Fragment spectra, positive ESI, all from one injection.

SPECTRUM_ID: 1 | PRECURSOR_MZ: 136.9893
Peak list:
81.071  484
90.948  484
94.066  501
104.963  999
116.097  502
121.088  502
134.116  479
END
Reads as iron adduct ion (FeC2H9O3+). A better scan would help confirm this. It comes off at 6.7 min. CE 30.

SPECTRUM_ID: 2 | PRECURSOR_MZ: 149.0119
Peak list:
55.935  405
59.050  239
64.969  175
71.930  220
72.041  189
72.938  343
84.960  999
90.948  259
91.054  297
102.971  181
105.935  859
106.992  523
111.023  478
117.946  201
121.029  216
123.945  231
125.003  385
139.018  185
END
Likely inorganic or metal-containing ion. It comes off at 6.7 min. CE 30.

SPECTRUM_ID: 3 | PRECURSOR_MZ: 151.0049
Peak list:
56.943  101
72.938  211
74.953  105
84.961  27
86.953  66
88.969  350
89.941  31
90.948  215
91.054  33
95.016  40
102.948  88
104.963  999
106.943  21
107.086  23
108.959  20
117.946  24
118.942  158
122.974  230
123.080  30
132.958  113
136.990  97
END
Likely inorganic or metal-containing ion. It comes off at 6.7 min. CE 30.

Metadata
Source: Homo sapiens
Mass spectrometer: Agilent 6545 QTOF
Extract: 80% methanol
Material: breast cancer cells
Strain: MDA-MB-231
Genotype: KDM2B knockdown (shKDM2B)
Run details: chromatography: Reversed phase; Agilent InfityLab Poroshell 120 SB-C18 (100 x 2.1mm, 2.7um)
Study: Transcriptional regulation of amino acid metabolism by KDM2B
